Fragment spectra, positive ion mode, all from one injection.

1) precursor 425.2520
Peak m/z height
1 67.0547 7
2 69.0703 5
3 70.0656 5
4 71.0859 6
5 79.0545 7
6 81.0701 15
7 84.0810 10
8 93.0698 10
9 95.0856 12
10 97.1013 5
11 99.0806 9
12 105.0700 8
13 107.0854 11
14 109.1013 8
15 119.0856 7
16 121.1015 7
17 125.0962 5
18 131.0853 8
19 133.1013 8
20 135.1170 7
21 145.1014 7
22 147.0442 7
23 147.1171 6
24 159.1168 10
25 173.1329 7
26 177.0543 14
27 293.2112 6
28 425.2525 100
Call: Neutral losses: C5H8O4 to 293.2112. Low-mass fragments fit 173.1329 C13H17+, 159.1168 C12H15+, 147.1171 C11H15+, 145.1014 C11H13+, 135.1170 C10H15+, 131.0853 C10H11+, 119.0856 C9H11+, 109.1013 C8H13+, 107.0854 C8H11+, 105.0700 C8H9+, 97.1013 C7H13+, 95.0856 C7H11+, 93.0698 C7H9+, 84.0810 C5H10N+, 81.0701 C6H9+, 79.0545 C6H7+, 71.0859 C5H11+, 70.0656 C4H8N+, 69.0703 C5H9+, 67.0547 C5H7+. Often a marker: 84.0810 (lysine or pipecolate immonium), 70.0656 (proline immonium); isomers are possible. No confident formula. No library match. Retention 3.9 min.

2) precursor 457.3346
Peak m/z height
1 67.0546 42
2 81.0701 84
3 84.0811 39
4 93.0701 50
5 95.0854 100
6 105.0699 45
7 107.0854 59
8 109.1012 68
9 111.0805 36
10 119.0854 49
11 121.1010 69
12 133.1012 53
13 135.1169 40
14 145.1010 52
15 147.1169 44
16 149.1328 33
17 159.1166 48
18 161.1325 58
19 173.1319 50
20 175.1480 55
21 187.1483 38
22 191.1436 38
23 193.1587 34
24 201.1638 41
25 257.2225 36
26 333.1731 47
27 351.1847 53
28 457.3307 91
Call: Low-mass fragments fit 173.1319 C13H17+, 161.1325 C12H17+, 159.1166 C12H15+, 149.1328 C11H17+, 147.1169 C11H15+, 145.1010 C11H13+, 135.1169 C10H15+, 119.0854 C9H11+, 109.1012 C8H13+, 107.0854 C8H11+, 105.0699 C8H9+, 95.0854 C7H11+, 93.0701 C7H9+, 84.0811 C5H10N+, 81.0701 C6H9+, 67.0546 C5H7+. Often a marker: 84.0811 (lysine or pipecolate immonium); isomers are possible. No confident formula. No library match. Retention 3.9 min.

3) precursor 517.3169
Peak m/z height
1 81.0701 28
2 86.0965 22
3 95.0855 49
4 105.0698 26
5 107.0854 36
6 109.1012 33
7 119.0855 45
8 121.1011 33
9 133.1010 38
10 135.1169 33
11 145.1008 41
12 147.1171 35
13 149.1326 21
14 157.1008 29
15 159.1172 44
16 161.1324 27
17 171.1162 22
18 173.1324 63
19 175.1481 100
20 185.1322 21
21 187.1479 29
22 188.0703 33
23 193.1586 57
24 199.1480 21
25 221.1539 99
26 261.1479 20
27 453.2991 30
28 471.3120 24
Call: Neutral losses: CH2O2 to 471.3120, CH2O2 + H2O to 453.2991. Low-mass fragments fit 173.1324 C13H17+, 171.1162 C13H15+, 161.1324 C12H17+, 159.1172 C12H15+, 157.1008 C12H13+, 149.1326 C11H17+, 147.1171 C11H15+, 145.1008 C11H13+, 135.1169 C10H15+, 119.0855 C9H11+, 109.1012 C8H13+, 107.0854 C8H11+, 105.0698 C8H9+, 95.0855 C7H11+, 86.0965 C5H12N+, 81.0701 C6H9+. Often a marker: 86.0965 (leucine or isoleucine immonium); isomers are possible. Tentative formulas, best first: C31H41N4O3+ (score 0.09, explains 100%); C29H46N2O4P+ (score 0.09, explains 100%). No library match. Retention 3.9 min.

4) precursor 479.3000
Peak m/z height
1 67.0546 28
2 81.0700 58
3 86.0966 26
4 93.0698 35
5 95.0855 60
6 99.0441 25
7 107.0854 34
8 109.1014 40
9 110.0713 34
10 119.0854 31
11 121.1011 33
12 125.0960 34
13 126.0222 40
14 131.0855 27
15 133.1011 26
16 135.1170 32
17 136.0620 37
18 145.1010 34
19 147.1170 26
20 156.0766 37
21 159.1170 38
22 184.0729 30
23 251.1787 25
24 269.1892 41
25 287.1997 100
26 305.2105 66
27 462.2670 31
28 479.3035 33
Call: Low-mass fragments fit 159.1170 C12H15+, 147.1170 C11H15+, 145.1010 C11H13+, 135.1170 C10H15+, 131.0855 C10H11+, 119.0854 C9H11+, 109.1014 C8H13+, 107.0854 C8H11+, 95.0855 C7H11+, 93.0698 C7H9+, 86.0966 C5H12N+, 81.0700 C6H9+, 67.0546 C5H7+. No confident formula. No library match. Retention 3.9 min.

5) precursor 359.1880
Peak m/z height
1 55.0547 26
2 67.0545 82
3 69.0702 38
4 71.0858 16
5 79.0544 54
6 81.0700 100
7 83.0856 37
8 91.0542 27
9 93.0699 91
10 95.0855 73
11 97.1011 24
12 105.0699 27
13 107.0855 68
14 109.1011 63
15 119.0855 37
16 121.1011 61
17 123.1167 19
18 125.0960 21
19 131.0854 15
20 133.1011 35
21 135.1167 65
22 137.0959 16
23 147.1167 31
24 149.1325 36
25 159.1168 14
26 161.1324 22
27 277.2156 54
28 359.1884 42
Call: Low-mass fragments fit 161.1324 C12H17+, 159.1168 C12H15+, 149.1325 C11H17+, 147.1167 C11H15+, 135.1167 C10H15+, 131.0854 C10H11+, 123.1167 C9H15+, 119.0855 C9H11+, 109.1011 C8H13+, 107.0855 C8H11+, 105.0699 C8H9+, 97.1011 C7H13+, 95.0855 C7H11+, 93.0699 C7H9+, 91.0542 C7H7+, 83.0856 C6H11+, 81.0700 C6H9+, 79.0544 C6H7+, 71.0858 C5H11+, 69.0702 C5H9+, 67.0545 C5H7+, 55.0547 C4H7+. Often a marker: 91.0542 (benzyl or tropylium); isomers are possible. Tentative formulas, best first: C18H31O5S+ (score 0.26, explains 100%). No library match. Retention 4.0 min.

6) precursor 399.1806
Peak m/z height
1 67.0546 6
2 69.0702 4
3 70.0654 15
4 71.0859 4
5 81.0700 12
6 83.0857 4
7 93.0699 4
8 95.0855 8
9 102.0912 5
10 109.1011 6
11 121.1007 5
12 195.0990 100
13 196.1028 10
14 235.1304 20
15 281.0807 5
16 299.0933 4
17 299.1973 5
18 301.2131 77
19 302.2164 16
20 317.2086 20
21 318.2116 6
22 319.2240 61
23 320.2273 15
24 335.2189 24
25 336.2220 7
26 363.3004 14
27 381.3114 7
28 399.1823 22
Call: Neutral losses: SO3 to 319.2240. Low-mass fragments fit 109.1011 C8H13+, 95.0855 C7H11+, 81.0700 C6H9+, 70.0654 C4H8N+, 67.0546 C5H7+. No confident formula. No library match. Retention 4.0 min.

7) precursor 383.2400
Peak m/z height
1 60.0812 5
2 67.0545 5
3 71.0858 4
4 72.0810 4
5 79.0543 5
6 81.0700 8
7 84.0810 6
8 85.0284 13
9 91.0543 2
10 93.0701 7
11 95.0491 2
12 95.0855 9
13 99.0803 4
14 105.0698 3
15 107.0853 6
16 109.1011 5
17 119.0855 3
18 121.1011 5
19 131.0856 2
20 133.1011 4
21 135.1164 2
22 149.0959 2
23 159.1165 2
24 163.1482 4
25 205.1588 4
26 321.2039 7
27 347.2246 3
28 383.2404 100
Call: Low-mass fragments fit 163.1482 C12H19+, 159.1165 C12H15+, 135.1164 C10H15+, 131.0856 C10H11+, 119.0855 C9H11+, 109.1011 C8H13+, 107.0853 C8H11+, 105.0698 C8H9+, 95.0855 C7H11+, 93.0701 C7H9+, 91.0543 C7H7+, 85.0284 C4H5O2+, 84.0810 C5H10N+, 81.0700 C6H9+, 79.0543 C6H7+, 72.0810 C4H10N+, 71.0858 C5H11+, 67.0545 C5H7+, 60.0812 C3H10N+. Often a marker: 91.0543 (benzyl or tropylium), 85.0284 (the acylcarnitine marker), 84.0810 (lysine or pipecolate immonium); isomers are possible. No confident formula. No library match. Retention 4.0 min.

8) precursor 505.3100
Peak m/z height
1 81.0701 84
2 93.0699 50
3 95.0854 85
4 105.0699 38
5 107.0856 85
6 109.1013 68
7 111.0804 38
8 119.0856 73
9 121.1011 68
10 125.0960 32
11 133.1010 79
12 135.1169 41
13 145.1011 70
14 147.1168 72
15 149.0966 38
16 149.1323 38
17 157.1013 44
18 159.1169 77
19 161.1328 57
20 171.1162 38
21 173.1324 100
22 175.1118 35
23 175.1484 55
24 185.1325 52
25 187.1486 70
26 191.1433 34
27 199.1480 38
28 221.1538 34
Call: Low-mass fragments fit 173.1324 C13H17+, 171.1162 C13H15+, 161.1328 C12H17+, 159.1169 C12H15+, 157.1013 C12H13+, 149.1323 C11H17+, 149.0966 C10H13O+, 147.1168 C11H15+, 145.1011 C11H13+, 135.1169 C10H15+, 119.0856 C9H11+, 109.1013 C8H13+, 107.0856 C8H11+, 105.0699 C8H9+, 95.0854 C7H11+, 93.0699 C7H9+, 81.0701 C6H9+. Tentative formulas, best first: C24H45N2O9+ (score 0.31, explains 100%); C28H45N2O4S+ (score 0.15, explains 100%). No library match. Retention 4.0 min.

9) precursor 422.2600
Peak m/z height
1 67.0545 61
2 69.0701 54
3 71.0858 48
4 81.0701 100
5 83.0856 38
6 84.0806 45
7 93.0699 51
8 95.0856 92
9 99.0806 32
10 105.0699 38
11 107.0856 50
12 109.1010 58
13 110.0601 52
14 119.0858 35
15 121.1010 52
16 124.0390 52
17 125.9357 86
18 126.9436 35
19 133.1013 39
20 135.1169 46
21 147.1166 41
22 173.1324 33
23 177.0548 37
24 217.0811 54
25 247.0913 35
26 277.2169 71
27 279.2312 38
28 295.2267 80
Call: Low-mass fragments fit 173.1324 C13H17+, 147.1166 C11H15+, 135.1169 C10H15+, 119.0858 C9H11+, 109.1010 C8H13+, 107.0856 C8H11+, 105.0699 C8H9+, 95.0856 C7H11+, 93.0699 C7H9+, 84.0806 C5H10N+, 83.0856 C6H11+, 81.0701 C6H9+, 71.0858 C5H11+, 69.0701 C5H9+, 67.0545 C5H7+. Often a marker: 84.0806 (lysine or pipecolate immonium); isomers are possible. No confident formula. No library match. Retention 4.0 min.

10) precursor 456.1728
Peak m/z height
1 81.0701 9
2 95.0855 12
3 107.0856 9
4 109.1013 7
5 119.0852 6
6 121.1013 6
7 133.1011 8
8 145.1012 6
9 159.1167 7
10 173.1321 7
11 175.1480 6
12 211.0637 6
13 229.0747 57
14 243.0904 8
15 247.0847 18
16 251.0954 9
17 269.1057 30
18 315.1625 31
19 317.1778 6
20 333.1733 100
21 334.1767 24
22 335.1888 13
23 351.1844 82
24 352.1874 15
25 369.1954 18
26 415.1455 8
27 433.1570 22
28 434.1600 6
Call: Low-mass fragments fit 173.1321 C13H17+, 159.1167 C12H15+, 145.1012 C11H13+, 119.0852 C9H11+, 109.1013 C8H13+, 107.0856 C8H11+, 95.0855 C7H11+, 81.0701 C6H9+. No confident formula. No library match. Retention 4.0 min.

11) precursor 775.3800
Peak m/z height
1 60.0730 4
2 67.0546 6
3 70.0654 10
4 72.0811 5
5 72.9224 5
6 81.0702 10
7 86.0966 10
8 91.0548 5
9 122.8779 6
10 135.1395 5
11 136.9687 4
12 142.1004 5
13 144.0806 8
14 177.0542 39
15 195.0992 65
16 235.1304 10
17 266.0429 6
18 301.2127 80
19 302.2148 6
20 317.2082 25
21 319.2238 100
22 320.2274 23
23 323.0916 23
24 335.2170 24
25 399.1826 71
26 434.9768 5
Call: Low-mass fragments fit 144.0806 C10H10N+, 86.0966 C5H12N+, 81.0702 C6H9+, 72.0811 C4H10N+, 70.0654 C4H8N+, 67.0546 C5H7+. No confident formula. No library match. Retention 4.0 min.

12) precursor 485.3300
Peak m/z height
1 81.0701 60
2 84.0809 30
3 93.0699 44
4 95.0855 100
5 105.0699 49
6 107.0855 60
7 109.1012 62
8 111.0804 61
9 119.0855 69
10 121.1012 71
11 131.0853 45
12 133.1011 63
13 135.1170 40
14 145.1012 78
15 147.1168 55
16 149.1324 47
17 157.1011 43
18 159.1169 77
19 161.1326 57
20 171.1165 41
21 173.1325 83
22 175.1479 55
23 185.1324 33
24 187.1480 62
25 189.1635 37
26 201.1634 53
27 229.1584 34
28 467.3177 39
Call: Low-mass fragments fit 173.1325 C13H17+, 171.1165 C13H15+, 161.1326 C12H17+, 159.1169 C12H15+, 157.1011 C12H13+, 149.1324 C11H17+, 147.1168 C11H15+, 145.1012 C11H13+, 135.1170 C10H15+, 131.0853 C10H11+, 119.0855 C9H11+, 109.1012 C8H13+, 107.0855 C8H11+, 105.0699 C8H9+, 95.0855 C7H11+, 93.0699 C7H9+, 84.0809 C5H10N+, 81.0701 C6H9+. Often a marker: 84.0809 (lysine or pipecolate immonium); isomers are possible. No confident formula. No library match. Retention 4.0 min.

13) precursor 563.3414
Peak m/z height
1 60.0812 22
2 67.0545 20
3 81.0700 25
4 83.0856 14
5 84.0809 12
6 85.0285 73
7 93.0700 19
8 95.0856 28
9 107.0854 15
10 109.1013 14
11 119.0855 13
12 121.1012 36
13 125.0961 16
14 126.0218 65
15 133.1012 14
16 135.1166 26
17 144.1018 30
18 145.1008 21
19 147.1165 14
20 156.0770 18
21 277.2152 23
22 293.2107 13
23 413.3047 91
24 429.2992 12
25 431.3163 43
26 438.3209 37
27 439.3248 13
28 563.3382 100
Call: Low-mass fragments fit 147.1165 C11H15+, 145.1008 C11H13+, 135.1166 C10H15+, 119.0855 C9H11+, 109.1013 C8H13+, 107.0854 C8H11+, 95.0856 C7H11+, 93.0700 C7H9+, 85.0285 C4H5O2+, 84.0809 C5H10N+, 83.0856 C6H11+, 81.0700 C6H9+, 67.0545 C5H7+, 60.0812 C3H10N+. Often a marker: 85.0285 (the acylcarnitine marker); isomers are possible. No confident formula. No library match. Retention 4.0 min.

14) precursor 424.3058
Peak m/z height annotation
1 81.0700 5 C6H9+
2 95.0855 8 C7H11+
3 121.1012 6
4 145.1010 7 C11H13+
5 157.1013 6 C12H13+
6 159.1167 6 C12H15+
7 199.1479 6 C15H19+
8 209.1330 6 C16H17+
9 225.1637 5 C17H21+ loss of C7H21NO5
10 227.1435 9 C16H19O+ loss of C8H23NO4
11 235.1483 14
12 243.1378 10
13 245.1536 16
14 253.1585 15
15 271.1688 24
16 285.1845 5
17 297.1846 7
18 307.2414 9 C23H31+ loss of CH11NO5
19 317.2260 16
20 335.2365 47 C24H31O+ loss of H11NO4
21 336.2401 13
22 353.2475 100 C24H33O2+ loss of H9NO3
23 354.2509 29
24 371.2579 41 C24H35O3+ loss of 2 H2O + NH3
25 372.2618 12
26 389.2688 27 C24H37O4+ loss of H2O + NH3
27 390.2722 8
28 407.2817 5 C24H39O5+ loss of NH3
Call: [M+NH4]+ of C24H38O5; probably 7-Ketodeoxycholic acid, CC(CCC(=O)O)C1CCC2C3C(=O)CC4CC(O)CCC4(C)C3CC(O)C12C or a near isomer. Class: Steroids and steroid derivatives. Estimated probability 0.82. Retention 4.0 min.
Possible structures for C24H38O5 [M+NH4]+ (probability): 7-Ketodeoxycholic acid, CC(CCC(=O)O)C1CCC2C3C(=O)CC4CC(O)CCC4(C)C3CC(O)C12C 0.45 | other 0.55

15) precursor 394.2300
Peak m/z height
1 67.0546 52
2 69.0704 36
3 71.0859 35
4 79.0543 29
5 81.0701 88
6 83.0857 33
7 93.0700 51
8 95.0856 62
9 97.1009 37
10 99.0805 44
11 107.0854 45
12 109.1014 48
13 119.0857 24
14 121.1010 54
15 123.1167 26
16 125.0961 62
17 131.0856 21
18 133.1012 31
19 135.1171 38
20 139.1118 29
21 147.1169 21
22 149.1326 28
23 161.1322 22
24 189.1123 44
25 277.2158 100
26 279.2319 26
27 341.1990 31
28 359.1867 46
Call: Low-mass fragments fit 161.1322 C12H17+, 149.1326 C11H17+, 147.1169 C11H15+, 135.1171 C10H15+, 131.0856 C10H11+, 123.1167 C9H15+, 119.0857 C9H11+, 109.1014 C8H13+, 107.0854 C8H11+, 97.1009 C7H13+, 95.0856 C7H11+, 93.0700 C7H9+, 83.0857 C6H11+, 81.0701 C6H9+, 79.0543 C6H7+, 71.0859 C5H11+, 69.0704 C5H9+, 67.0546 C5H7+. No confident formula. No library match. Retention 4.1 min.

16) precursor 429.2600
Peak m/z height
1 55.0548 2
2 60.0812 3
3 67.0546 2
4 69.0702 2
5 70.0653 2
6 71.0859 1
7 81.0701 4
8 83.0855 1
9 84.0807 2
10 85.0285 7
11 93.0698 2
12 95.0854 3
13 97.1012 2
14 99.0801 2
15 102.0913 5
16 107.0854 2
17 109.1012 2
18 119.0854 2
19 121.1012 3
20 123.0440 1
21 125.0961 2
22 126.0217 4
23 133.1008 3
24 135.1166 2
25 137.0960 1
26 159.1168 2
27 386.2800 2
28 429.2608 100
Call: Low-mass fragments fit 159.1168 C12H15+, 135.1166 C10H15+, 119.0854 C9H11+, 109.1012 C8H13+, 107.0854 C8H11+, 97.1012 C7H13+, 95.0854 C7H11+, 93.0698 C7H9+, 85.0285 C4H5O2+, 84.0807 C5H10N+, 83.0855 C6H11+, 81.0701 C6H9+, 71.0859 C5H11+, 70.0653 C4H8N+, 69.0702 C5H9+, 67.0546 C5H7+, 60.0812 C3H10N+, 55.0548 C4H7+. Often a marker: 85.0285 (the acylcarnitine marker), 84.0807 (lysine or pipecolate immonium), 70.0653 (proline immonium); isomers are possible. No confident formula. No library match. Retention 4.1 min.

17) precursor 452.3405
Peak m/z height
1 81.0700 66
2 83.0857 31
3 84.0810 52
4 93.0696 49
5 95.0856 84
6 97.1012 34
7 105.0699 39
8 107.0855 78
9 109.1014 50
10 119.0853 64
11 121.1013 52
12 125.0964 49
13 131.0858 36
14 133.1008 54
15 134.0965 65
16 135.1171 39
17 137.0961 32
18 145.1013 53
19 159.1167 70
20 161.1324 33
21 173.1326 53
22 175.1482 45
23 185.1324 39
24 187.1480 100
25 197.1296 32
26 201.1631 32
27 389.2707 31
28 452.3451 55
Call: Tentative formulas, best first: C23H50NO5S+ (score 0.71, explains 100%). Assuming C23H50NO5S+: fragments: 389.2707 C21H41O4S+, 201.1631 C15H21+, 187.1480 C14H19+, 185.1324 C14H17+, 175.1482 C13H19+, 173.1326 C13H17+, 161.1324 C12H17+, 159.1167 C12H15+, 145.1013 C11H13+, 137.0961 C9H13O+, 135.1171 C10H15+, 134.0965 C9H12N+, 131.0858 C10H11+, 125.0964 C8H13O+, 119.0853 C9H11+, 109.1014 C8H13+, 107.0855 C8H11+, 105.0699 C8H9+, 97.1012 C7H13+, 95.0856 C7H11+, 93.0696 C7H9+, 84.0810 C5H10N+, 83.0857 C6H11+, 81.0700 C6H9+. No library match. Retention 4.1 min.

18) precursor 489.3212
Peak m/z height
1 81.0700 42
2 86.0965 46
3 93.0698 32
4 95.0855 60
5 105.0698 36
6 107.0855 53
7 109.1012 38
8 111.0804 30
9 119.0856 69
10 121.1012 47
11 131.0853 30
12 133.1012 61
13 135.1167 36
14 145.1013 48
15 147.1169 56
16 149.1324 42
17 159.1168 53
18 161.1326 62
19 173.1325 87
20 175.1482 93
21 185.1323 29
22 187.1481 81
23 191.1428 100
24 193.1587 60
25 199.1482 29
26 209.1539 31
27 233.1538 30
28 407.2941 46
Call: Low-mass fragments fit 173.1325 C13H17+, 161.1326 C12H17+, 159.1168 C12H15+, 149.1324 C11H17+, 147.1169 C11H15+, 145.1013 C11H13+, 135.1167 C10H15+, 131.0853 C10H11+, 119.0856 C9H11+, 109.1012 C8H13+, 107.0855 C8H11+, 105.0698 C8H9+, 95.0855 C7H11+, 93.0698 C7H9+, 86.0965 C5H12N+, 81.0700 C6H9+. Often a marker: 86.0965 (leucine or isoleucine immonium); isomers are possible. No confident formula. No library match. Retention 4.1 min.

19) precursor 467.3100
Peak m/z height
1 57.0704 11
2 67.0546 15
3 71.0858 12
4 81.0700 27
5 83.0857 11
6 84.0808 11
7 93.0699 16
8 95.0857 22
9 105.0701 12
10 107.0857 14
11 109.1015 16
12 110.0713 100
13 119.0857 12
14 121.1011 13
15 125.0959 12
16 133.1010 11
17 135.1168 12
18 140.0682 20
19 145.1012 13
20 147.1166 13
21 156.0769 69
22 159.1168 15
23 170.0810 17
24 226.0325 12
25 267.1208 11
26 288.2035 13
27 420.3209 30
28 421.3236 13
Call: Low-mass fragments fit 159.1168 C12H15+, 147.1166 C11H15+, 145.1012 C11H13+, 135.1168 C10H15+, 119.0857 C9H11+, 109.1015 C8H13+, 107.0857 C8H11+, 105.0701 C8H9+, 95.0857 C7H11+, 93.0699 C7H9+, 84.0808 C5H10N+, 83.0857 C6H11+, 81.0700 C6H9+, 71.0858 C5H11+, 67.0546 C5H7+, 57.0704 C4H9+. No confident formula. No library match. Retention 4.1 min.

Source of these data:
Source: Mus musculus
Instrument: Q Exactive
Preparation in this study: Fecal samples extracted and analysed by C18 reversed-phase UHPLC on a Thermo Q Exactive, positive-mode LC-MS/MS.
Sample metadata: method: C18 RP UHPLC, Q Exactive, positive mode; medium: regular chow diet; treatment: sleep disruption; latitude and longitude as deposited: 42.06 N, 87.67 W; time: before sleep disruption; material: feces; strain: C57BL/6N
Data set: ONR MouseStudy
